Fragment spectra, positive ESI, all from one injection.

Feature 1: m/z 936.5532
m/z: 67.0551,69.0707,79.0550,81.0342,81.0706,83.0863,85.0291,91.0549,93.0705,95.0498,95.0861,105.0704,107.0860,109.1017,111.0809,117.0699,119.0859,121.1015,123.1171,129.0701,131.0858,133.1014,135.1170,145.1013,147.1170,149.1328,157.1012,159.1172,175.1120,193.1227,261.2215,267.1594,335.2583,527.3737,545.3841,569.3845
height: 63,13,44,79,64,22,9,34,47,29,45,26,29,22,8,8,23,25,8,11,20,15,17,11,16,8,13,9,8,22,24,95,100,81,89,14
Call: Low-mass fragments fit 159.1172 C12H15+, 157.1012 C12H13+, 149.1328 C11H17+, 147.1170 C11H15+, 145.1013 C11H13+, 135.1170 C10H15+, 133.1014 C10H13+, 131.0858 C10H11+, 129.0701 C10H9+, 123.1171 C9H15+, 121.1015 C9H13+, 119.0859 C9H11+, 117.0699 C9H9+, 111.0809 C7H11O+, 109.1017 C8H13+, 107.0860 C8H11+, 105.0704 C8H9+, 95.0861 C7H11+, 95.0498 C6H7O+, 93.0705 C7H9+, 91.0549 C7H7+, 85.0291 C4H5O2+, 83.0863 C6H11+, 81.0706 C6H9+, 81.0342 C5H5O+, 79.0550 C6H7+. Possible markers: 91.0549 (benzyl or tropylium). Collision energy 27.5.

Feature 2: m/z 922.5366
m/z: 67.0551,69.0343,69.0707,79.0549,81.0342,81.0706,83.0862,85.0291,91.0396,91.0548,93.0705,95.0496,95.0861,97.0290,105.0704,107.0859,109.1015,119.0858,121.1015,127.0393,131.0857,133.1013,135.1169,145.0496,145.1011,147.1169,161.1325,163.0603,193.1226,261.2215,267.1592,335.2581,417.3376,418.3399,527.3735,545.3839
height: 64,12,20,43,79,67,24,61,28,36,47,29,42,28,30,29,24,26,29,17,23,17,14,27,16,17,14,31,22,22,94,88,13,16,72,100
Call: Low-mass fragments fit 161.1325 C12H17+, 147.1169 C11H15+, 145.1011 C11H13+, 135.1169 C10H15+, 133.1013 C10H13+, 131.0857 C10H11+, 127.0393 C6H7O3+, 121.1015 C9H13+, 119.0858 C9H11+, 109.1015 C8H13+, 107.0859 C8H11+, 105.0704 C8H9+, 97.0290 C5H5O2+, 95.0861 C7H11+, 95.0496 C6H7O+, 93.0705 C7H9+, 91.0548 C7H7+, 91.0396 C3H7O3+, 85.0291 C4H5O2+, 83.0862 C6H11+, 81.0706 C6H9+, 81.0342 C5H5O+, 79.0549 C6H7+. Possible markers: 91.0548 (benzyl or tropylium). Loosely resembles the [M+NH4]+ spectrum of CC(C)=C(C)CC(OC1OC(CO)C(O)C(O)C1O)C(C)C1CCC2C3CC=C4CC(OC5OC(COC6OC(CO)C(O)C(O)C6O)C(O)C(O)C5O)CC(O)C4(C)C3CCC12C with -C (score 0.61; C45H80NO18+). Collision energy 27.5.

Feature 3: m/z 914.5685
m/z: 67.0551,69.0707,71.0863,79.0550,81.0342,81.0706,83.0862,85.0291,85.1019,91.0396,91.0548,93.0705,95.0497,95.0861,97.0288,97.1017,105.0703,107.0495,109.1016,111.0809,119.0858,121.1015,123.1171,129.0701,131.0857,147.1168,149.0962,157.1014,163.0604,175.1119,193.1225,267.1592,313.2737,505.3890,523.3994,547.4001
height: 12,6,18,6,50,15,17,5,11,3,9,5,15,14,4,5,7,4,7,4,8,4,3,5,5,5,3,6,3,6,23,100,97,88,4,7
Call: Low-mass fragments fit 157.1014 C12H13+, 119.0858 C9H11+, 109.1016 C8H13+, 105.0703 C8H9+, 95.0861 C7H11+, 95.0497 C6H7O+, 91.0548 C7H7+, 85.1019 C6H13+, 85.0291 C4H5O2+, 83.0862 C6H11+, 81.0706 C6H9+, 81.0342 C5H5O+, 79.0550 C6H7+. Collision energy 27.5.

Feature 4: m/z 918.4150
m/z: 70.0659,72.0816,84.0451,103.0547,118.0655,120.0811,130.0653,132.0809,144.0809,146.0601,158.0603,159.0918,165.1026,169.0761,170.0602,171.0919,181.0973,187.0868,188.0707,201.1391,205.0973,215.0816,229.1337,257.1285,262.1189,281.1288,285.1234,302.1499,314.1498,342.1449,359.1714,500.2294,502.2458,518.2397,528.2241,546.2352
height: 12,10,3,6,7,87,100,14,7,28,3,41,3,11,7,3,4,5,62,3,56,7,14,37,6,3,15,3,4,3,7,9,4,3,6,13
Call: C48H56N9O10+; most likely C48H55N9O10 as [M+H]+. No structure assigned. Confidence 0.75. Collision energy 27.5.
Peak assignments: 285.1234: C16H17N2O3+ | 262.1189: C13H16N3O3+ | 257.1285: C15H17N2O2+ | 229.1337: C14H17N2O+ | 215.0816: C12H11N2O2+ | 205.0973: C11H13N2O2+ | 188.0707: C11H10NO2+ | 187.0868: C11H11N2O+ | 181.0973: C9H13N2O2+ | 170.0602: C11H8NO+ | 169.0761: C11H9N2+ | 159.0918: C10H11N2+ | 146.0601: C9H8NO+ | 144.0809: C10H10N+ | 132.0809: C9H10N+ | 130.0653: C9H8N+ | 120.0811: C8H10N+ | 118.0655: C8H8N+ | 103.0547: C8H7+ | 72.0816: C4H10N+ | 70.0659: C4H8N+

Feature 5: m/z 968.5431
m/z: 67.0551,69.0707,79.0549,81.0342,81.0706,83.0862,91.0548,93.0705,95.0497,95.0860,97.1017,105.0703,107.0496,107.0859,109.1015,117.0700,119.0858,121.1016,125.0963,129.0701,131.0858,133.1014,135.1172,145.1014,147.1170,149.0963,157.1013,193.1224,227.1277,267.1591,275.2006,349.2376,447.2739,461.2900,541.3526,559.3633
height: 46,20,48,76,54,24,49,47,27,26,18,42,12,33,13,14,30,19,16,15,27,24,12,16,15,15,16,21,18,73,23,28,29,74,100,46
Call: Low-mass fragments fit 157.1013 C12H13+, 149.0963 C10H13O+, 147.1170 C11H15+, 145.1014 C11H13+, 135.1172 C10H15+, 133.1014 C10H13+, 131.0858 C10H11+, 129.0701 C10H9+, 125.0963 C8H13O+, 121.1016 C9H13+, 119.0858 C9H11+, 117.0700 C9H9+, 109.1015 C8H13+, 107.0859 C8H11+, 107.0496 C7H7O+, 105.0703 C8H9+, 97.1017 C7H13+, 95.0860 C7H11+, 95.0497 C6H7O+, 93.0705 C7H9+, 91.0548 C7H7+, 83.0862 C6H11+, 81.0706 C6H9+, 81.0342 C5H5O+, 79.0549 C6H7+. Possible markers: 91.0548 (benzyl or tropylium). Collision energy 27.5.

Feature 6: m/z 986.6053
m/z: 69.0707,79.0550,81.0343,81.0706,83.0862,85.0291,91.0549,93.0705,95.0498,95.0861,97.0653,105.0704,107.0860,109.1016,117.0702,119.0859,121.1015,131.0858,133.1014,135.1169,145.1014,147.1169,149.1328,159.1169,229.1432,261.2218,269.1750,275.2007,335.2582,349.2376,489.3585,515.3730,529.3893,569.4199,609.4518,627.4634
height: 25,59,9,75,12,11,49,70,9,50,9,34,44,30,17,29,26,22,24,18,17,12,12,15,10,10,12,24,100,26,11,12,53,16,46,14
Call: Low-mass fragments fit 159.1169 C12H15+, 149.1328 C11H17+, 147.1169 C11H15+, 145.1014 C11H13+, 135.1169 C10H15+, 133.1014 C10H13+, 131.0858 C10H11+, 121.1015 C9H13+, 119.0859 C9H11+, 117.0702 C9H9+, 109.1016 C8H13+, 107.0860 C8H11+, 105.0704 C8H9+, 97.0653 C6H9O+, 95.0861 C7H11+, 95.0498 C6H7O+, 93.0705 C7H9+, 91.0549 C7H7+, 85.0291 C4H5O2+, 83.0862 C6H11+, 81.0706 C6H9+, 79.0550 C6H7+. Possible markers: 91.0549 (benzyl or tropylium). Collision energy 27.5.

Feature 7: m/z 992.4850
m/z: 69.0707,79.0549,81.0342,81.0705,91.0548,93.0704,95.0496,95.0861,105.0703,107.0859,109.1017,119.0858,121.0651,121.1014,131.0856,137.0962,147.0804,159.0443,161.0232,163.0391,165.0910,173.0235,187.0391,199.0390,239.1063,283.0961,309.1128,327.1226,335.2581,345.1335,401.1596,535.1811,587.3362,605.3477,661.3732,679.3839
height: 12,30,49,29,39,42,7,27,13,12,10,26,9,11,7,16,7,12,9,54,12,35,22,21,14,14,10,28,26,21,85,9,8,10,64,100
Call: Low-mass fragments fit 147.0804 C10H11O+, 137.0962 C9H13O+, 131.0856 C10H11+, 121.1014 C9H13+, 121.0651 C8H9O+, 119.0858 C9H11+, 109.1017 C8H13+, 107.0859 C8H11+, 105.0703 C8H9+, 95.0861 C7H11+, 95.0496 C6H7O+, 93.0704 C7H9+, 91.0548 C7H7+, 81.0705 C6H9+, 81.0342 C5H5O+, 79.0549 C6H7+. Possible markers: 91.0548 (benzyl or tropylium). Collision energy 27.5.

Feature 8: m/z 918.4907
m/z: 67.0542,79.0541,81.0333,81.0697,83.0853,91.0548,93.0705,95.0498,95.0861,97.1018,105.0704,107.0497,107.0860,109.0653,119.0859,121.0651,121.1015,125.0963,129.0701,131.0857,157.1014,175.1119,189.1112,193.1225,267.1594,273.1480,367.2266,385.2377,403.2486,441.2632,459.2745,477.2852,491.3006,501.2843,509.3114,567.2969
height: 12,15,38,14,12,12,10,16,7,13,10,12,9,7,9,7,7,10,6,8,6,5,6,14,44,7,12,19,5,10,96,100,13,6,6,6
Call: Low-mass fragments fit 157.1014 C12H13+, 131.0857 C10H11+, 129.0701 C10H9+, 125.0963 C8H13O+, 121.1015 C9H13+, 121.0651 C8H9O+, 119.0859 C9H11+, 109.0653 C7H9O+, 107.0860 C8H11+, 107.0497 C7H7O+, 105.0704 C8H9+, 97.1018 C7H13+, 95.0861 C7H11+, 95.0498 C6H7O+, 93.0705 C7H9+, 91.0548 C7H7+, 83.0853 C6H11+, 81.0697 C6H9+, 81.0333 C5H5O+, 79.0541 C6H7+, 67.0542 C5H7+. Collision energy 27.5.

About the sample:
Study organism: Solanum nigrum
Mass spectrometer: Q Exactive
Project: Reference metabolome of Solanum nigrum, several tissues, redundant spectra removed
